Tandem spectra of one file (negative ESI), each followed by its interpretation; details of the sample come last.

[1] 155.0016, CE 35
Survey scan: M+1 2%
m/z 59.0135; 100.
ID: Tentative composition C3H7O5S-. The call may need more than this one scan. RT = 1247 s.
Ranked candidates for C3H8O5S [M-H]-: LLQ, O=S(=O)(O)CC(O)CO: 0.45; 2,2-dihydroxypropane-1-sulfonic acid, CC(O)(O)CS(=O)(=O)O: 0.03; other: 0.52
Peak assignments: 59.0135: C2H3O2-

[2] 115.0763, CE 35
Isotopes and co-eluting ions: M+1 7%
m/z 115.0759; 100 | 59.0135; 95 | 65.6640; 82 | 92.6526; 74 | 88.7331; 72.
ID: Tentative composition C6H11O2-. This scan alone may not settle the call. Much of the strong signal is not assigned to this ion. RT = 1247 s

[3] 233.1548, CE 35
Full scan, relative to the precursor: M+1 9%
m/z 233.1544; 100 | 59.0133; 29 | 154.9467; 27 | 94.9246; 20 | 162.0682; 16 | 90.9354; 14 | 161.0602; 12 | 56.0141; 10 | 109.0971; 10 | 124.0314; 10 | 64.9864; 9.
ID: Tentative composition C15H21O2-. RT = 1249 s

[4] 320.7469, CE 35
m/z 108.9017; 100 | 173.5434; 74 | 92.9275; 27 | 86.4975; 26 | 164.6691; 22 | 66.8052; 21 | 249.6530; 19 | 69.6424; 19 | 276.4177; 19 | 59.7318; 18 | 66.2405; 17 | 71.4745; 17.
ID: Reads as inorganic or metal-containing ion. RT = 1249 s

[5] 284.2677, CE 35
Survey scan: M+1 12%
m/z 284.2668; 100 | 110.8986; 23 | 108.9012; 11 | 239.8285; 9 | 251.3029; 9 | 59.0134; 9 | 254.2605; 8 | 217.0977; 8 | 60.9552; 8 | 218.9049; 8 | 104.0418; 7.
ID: Tentative composition C18H35O2-. The selected precursor is its M+1 isotope peak. RT = 1250 s

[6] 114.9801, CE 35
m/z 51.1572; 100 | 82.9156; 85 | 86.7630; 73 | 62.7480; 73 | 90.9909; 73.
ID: Tentative composition CH4ClO4-. Another ion of the same compound would help confirm this. Much of the strong signal is not assigned to this ion. The spectrum may be mixed. RT = 1251 s

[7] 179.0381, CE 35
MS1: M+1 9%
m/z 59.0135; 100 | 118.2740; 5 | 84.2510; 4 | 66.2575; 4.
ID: Ion C6H11O4S-, likely [M-H]- of C6H12O4S; structure open. This scan alone may not settle the call. RT = 1251 s.
Peak assignments: 59.0135: C2H3O2-

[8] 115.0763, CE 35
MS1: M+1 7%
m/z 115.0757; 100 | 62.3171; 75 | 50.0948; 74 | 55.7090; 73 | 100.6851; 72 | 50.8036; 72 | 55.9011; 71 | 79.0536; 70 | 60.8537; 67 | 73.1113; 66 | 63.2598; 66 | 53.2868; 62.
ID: Tentative composition C6H11O2-. This scan alone may not settle the call. Much of the strong signal is not assigned to this ion. RT = 1253 s

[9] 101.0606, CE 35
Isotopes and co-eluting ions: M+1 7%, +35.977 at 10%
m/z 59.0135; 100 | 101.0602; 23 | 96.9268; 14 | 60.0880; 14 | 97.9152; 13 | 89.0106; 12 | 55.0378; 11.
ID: Tentative composition C5H9O2-. This scan alone may not settle the call. RT = 1253 s.
Peak assignments: 59.0135: C2H3O2-; 101.0602: precursor

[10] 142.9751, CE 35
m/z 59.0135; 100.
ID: Tentative composition C2H4ClO5-. Another ion of the same compound would help confirm this. The spectrum may be mixed. RT = 1254 s

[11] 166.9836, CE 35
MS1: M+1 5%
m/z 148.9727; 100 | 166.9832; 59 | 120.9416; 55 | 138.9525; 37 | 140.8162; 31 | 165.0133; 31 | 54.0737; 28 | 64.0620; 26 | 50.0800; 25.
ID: Reads as inorganic or metal-containing ion. This scan alone may not settle the call. RT = 1254 s

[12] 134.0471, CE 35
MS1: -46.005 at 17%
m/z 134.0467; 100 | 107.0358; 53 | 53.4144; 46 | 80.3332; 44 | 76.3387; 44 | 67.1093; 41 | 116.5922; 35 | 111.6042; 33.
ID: Tentative composition C5H4N5-. This scan alone may not settle the call. Much of the strong signal is not assigned to this ion. RT = 1255 s

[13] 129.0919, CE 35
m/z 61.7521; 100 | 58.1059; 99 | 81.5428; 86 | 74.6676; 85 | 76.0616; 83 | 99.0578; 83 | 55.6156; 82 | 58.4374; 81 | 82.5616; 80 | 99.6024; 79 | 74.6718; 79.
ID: Tentative composition C7H13O2-. This scan alone may not settle the call. Much of the strong signal is not assigned to this ion. The spectrum may be mixed. RT = 1255 s

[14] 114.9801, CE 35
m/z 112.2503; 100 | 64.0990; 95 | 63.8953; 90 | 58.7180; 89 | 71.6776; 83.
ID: Tentative composition CH4ClO4-. Another ion of the same compound would help confirm this. Much of the strong signal is not assigned to this ion. The spectrum may be mixed. RT = 1256 s

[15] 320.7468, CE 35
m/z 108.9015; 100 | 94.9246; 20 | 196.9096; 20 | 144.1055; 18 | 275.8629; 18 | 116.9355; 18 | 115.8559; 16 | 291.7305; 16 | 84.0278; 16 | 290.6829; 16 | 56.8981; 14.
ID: Reads as inorganic or metal-containing ion. RT = 1256 s

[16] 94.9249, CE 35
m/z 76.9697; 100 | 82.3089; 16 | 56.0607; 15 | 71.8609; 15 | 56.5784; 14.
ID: Reads as inorganic or metal-containing ion. This scan alone may not settle the call. RT = 1256 s

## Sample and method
Organism or sample type: Vibrio cholerae
Instrument: Thermo Fusion Orbitrap
Sample: genotype: wild type; strain: N16961 background; material: bacterial cells; method: hilic neg; sample source: Bacterial origin
Dataset: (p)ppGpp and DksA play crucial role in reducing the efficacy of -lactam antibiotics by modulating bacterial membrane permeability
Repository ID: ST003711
